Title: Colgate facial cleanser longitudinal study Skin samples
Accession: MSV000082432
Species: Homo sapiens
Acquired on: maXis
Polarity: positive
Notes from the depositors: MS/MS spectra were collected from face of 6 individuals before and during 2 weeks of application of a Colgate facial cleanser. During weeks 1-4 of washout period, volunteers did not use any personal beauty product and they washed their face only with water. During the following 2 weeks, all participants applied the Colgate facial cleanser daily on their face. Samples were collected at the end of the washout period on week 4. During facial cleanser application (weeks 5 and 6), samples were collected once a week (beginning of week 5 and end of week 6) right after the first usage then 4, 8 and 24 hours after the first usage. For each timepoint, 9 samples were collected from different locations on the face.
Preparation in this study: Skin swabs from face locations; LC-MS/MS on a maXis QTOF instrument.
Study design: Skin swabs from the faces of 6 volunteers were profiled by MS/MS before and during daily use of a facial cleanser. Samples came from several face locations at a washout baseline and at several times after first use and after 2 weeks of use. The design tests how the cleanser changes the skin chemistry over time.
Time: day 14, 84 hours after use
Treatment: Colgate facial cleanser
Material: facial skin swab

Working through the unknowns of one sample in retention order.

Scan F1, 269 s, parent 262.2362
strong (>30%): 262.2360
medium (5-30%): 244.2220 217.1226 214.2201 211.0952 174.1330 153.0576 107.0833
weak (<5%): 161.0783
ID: Tentative composition C14H32NO3+. This scan alone may not settle the call.

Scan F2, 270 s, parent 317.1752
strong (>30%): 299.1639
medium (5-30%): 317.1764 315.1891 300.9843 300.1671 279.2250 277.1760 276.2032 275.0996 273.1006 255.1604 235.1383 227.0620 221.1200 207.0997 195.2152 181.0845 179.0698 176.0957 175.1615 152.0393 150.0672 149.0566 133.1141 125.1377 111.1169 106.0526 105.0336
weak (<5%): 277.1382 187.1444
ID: Precursor loses H2O to 299.1639. Assigned ions: 299.1639 C19H23O3+, 207.0997 C12H15O3+. Tentative composition C19H25O4+. Some main peaks are unassigned, so the spectrum may be mixed.

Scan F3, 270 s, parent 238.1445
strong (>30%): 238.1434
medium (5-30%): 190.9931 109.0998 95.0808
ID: Tentative composition C13H20NO3+. This scan alone may not settle the call.

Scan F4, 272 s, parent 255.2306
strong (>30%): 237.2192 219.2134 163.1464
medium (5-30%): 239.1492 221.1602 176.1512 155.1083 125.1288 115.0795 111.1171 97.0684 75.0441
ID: Precursor loses H2O to 237.2192. Assigned ions: 237.2192 C16H29O+, 111.1171 C8H15+. Ion C16H31O2+, likely [M+H]+ of C16H30O2; structure open.

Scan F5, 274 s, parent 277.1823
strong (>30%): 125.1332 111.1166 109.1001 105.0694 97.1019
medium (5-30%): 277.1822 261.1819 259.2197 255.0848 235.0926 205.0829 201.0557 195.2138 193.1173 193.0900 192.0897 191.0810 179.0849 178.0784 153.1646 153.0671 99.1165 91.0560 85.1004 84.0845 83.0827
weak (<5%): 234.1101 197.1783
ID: Fragment formulas: 125.1332 C9H17+, 111.1166 C8H15+, 109.1001 C8H13+, 105.0694 C8H9+, 97.1019 C7H13+, 85.1004 C6H13+. Tentative composition C14H29O3S+.
Chance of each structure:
  0.16 sodium-tetradecyl-sulfate, CCCCC(CC)CCC(CC(C)C)OS(=O)(=O)O as [M+H-H2O]+
  0.06 1,2-bis(2-methylpropyl)cyclohexane-1-sulfonic acid, CC(C)CC1CCCCC1(CC(C)C)S(=O)(=O)O as [M+H]+
  0.78 something else

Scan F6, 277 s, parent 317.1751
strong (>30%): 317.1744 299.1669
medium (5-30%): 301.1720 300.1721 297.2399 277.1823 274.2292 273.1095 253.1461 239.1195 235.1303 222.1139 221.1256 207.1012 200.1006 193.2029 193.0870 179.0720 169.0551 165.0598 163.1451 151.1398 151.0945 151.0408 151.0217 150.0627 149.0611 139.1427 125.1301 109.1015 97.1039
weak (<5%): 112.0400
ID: Composition C19H25O4+; not identified further. This scan alone may not settle the call.

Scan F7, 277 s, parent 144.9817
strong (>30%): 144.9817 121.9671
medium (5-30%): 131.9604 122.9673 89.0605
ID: Reads as inorganic or metal-containing ion.

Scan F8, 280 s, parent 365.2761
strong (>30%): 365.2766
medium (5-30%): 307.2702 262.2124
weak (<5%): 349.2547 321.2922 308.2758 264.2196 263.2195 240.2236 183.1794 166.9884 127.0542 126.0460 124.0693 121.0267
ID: Assigned ions: 307.2702 C17H36N2NaO+, 262.2124 C15H29NNaO+, 127.0542 C10H7+, 121.0267 C5H6NaO2+. Tentatively Lauramidopropyl betaine, CCCCCCCCCCCC(=O)NCCC[N+](C)(C)CC(=O)[O-] or a related isomer (C19H38N2O3, [M+Na]+).
Chance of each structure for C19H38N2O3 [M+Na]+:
  0.43 Lauramidopropyl betaine, CCCCCCCCCCCC(=O)NCCC[N+](C)(C)CC(=O)[O-]
  0.57 something else

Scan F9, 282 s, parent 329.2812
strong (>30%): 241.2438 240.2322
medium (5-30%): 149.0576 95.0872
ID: Tentative composition C18H37N2O3+. This scan alone may not settle the call.

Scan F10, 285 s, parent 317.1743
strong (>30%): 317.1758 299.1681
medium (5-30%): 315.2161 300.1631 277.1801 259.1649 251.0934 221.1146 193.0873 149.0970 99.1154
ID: Tentative composition C19H25O4+. This scan alone may not settle the call.

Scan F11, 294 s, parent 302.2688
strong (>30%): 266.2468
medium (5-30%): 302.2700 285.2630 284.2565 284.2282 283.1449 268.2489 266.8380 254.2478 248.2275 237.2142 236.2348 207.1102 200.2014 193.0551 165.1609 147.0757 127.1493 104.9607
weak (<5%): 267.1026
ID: Precursor loses 2 H2O to 266.2468. Fragment formulas: 284.2565 C17H34NO2+, 266.2468 C17H32NO+. Ion C17H36NO3+, likely [M+H]+ of C17H35NO3; structure open.
Chance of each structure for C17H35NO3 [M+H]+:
  0.12 2-dodecyl-5-(hydroxymethyl)pyrrolidine-3,4-diol, CCCCCCCCCCCCC1NC(CO)C(O)C1O
  0.06 2-(1-hydroxytridecyl)pyrrolidine-3,4-diol, CCCCCCCCCCCCC(O)C1NCC(O)C1O
  0.05 2-(hydroxymethyl)-6-undecylpiperidine-3,4-diol, CCCCCCCCCCCC1CC(O)C(O)C(CO)N1
  0.77 something else

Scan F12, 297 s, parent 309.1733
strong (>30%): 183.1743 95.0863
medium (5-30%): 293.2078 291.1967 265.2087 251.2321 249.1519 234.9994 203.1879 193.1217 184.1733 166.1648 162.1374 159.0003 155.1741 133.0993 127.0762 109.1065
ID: Precursor loses C2H4O2 to 249.1519. Ion C14H29O5S+, likely [M+H]+ of C14H28O5S; structure open. This scan alone may not settle the call.
Chance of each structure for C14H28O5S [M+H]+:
  0.26 2-dodecanoyloxyethanesulfonic acid, CCCCCCCCCCCC(=O)OCCS(=O)(=O)O
  0.74 something else

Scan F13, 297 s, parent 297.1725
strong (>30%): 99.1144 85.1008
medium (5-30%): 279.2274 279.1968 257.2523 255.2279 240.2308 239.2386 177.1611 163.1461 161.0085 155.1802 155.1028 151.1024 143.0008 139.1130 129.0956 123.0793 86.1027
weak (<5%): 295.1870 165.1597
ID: Fragments with one fitting formula: 155.1802 C11H23+, 85.1008 C6H13+. No confident formula. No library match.

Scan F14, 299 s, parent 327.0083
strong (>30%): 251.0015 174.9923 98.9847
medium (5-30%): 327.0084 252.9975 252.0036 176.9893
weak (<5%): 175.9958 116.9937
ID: Tentative composition C9H19Cl3O4P+.

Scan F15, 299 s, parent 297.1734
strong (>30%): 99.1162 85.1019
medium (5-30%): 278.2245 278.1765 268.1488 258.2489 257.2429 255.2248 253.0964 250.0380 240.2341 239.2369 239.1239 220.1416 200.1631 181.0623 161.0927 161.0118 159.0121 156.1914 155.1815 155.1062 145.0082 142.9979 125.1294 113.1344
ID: Fragments with one fitting formula: 99.1162 C7H15+, 85.1019 C6H13+. No confident formula. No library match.

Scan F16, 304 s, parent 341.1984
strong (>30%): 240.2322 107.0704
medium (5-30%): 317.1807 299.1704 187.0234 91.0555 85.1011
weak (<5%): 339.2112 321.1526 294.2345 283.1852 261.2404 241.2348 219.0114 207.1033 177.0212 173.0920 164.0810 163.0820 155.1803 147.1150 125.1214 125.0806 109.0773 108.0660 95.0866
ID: Composition C15H33O6S+; not identified further. This scan alone may not settle the call. Some main peaks are unassigned, so the spectrum may be mixed.
